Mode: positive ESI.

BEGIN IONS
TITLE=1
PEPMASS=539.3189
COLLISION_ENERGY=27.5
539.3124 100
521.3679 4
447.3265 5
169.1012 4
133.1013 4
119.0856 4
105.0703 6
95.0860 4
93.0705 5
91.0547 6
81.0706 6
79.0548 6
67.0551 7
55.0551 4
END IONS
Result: By mass alone: 169.1012 C13H13+, 133.1013 C10H13+, 119.0856 C9H11+, 105.0703 C8H9+, 95.0860 C7H11+, 93.0705 C7H9+, 91.0547 C7H7+, 81.0706 C6H9+, 79.0548 C6H7+. Commonly read as 91.0547 (benzyl or tropylium), though other structures fit. Formula: undetermined. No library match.

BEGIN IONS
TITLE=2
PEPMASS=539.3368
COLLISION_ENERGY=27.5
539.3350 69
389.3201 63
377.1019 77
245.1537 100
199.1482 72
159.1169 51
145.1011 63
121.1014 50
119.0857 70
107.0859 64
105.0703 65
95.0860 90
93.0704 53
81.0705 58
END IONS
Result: By mass alone: 159.1169 C12H15+, 145.1011 C11H13+, 121.1014 C9H13+, 119.0857 C9H11+, 107.0859 C8H11+, 105.0703 C8H9+, 95.0860 C7H11+, 93.0704 C7H9+, 81.0705 C6H9+. Formula: undetermined. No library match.

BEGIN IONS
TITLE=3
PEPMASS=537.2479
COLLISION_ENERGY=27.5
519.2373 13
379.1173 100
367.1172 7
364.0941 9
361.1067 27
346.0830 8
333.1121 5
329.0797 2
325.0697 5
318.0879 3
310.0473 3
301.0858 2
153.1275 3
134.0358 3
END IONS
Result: Ion C31H37O8+, likely [M+H]+ of C31H36O8; structure open. Estimated probability 0.84.
Annotated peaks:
519.2373 C31H35O7+
379.1173 C22H19O6+
367.1172 C21H19O6+
361.1067 C22H17O5+
333.1121 C21H17O4+
325.0697 C18H13O6+

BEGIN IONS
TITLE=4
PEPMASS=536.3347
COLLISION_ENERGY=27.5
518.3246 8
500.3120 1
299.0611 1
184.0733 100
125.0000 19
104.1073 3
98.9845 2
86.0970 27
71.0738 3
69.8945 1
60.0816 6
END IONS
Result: Ion C26H51NO8P+, likely [M+H]+ of C26H50NO8P; structure open. Estimated probability 0.97.
Annotated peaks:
518.3246 C26H49NO7P+
184.0733 C5H15NO4P+
125.0000 C2H6O4P+
86.0970 C5H12N+
60.0816 C3H10N+

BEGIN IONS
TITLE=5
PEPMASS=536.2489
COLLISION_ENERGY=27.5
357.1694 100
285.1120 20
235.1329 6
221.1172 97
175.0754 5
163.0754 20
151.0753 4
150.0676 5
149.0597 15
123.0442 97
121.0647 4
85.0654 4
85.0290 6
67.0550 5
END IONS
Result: Ion C27H38NO10+, likely [M+NH4]+ of C27H34O10; structure open. Estimated probability 0.70.
Annotated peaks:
357.1694 C21H25O5+
285.1120 C17H17O4+
235.1329 C14H19O3+
221.1172 C13H17O3+
175.0754 C11H11O2+
163.0754 C10H11O2+
151.0753 C9H11O2+
149.0597 C9H9O2+
123.0442 C7H7O2+
85.0290 C4H5O2+
67.0550 C5H7+

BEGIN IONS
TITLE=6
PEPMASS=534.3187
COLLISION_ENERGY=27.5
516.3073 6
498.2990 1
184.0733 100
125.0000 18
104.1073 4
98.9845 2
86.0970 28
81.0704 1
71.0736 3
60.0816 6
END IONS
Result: Probably PC 18:2, C26H48NO8P, as [M+H]+. Estimated probability 0.72.
Annotated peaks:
516.3073 C26H47NO7P+
184.0733 C5H15NO4P+
125.0000 C2H6O4P+
86.0970 C5H12N+
60.0816 C3H10N+

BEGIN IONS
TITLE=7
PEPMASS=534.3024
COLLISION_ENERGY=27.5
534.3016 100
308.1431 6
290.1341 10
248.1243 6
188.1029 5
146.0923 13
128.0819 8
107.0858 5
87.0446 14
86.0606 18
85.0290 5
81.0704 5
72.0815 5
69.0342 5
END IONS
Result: By mass alone: 146.0923 C5H12N3O2+, 128.0819 C5H10N3O+, 107.0858 C8H11+, 87.0446 C4H7O2+, 86.0606 C4H8NO+, 85.0290 C4H5O2+, 81.0704 C6H9+. Tentative formulas, best first: C24H44N3O10+ 0.10. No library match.

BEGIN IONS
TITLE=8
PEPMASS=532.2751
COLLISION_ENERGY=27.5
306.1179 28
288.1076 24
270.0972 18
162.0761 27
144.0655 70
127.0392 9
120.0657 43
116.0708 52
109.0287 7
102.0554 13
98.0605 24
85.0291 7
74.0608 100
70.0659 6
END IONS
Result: Ion C25H42NO11+, likely [M+H]+ of C25H41NO11; structure open. Estimated probability 0.85.
Annotated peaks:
306.1179 C12H20NO8+
288.1076 C12H18NO7+
270.0972 C12H16NO6+
162.0761 C6H12NO4+
144.0655 C6H10NO3+
127.0392 C6H7O3+
120.0657 C4H10NO3+
116.0708 C5H10NO2+
109.0287 C6H5O2+
102.0554 C4H8NO2+
98.0605 C5H8NO+
85.0291 C4H5O2+
74.0608 C3H8NO+
70.0659 C4H8N+

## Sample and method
Species named by the depositors: Ormosia hosiei
Instrument: Q Exactive
Title: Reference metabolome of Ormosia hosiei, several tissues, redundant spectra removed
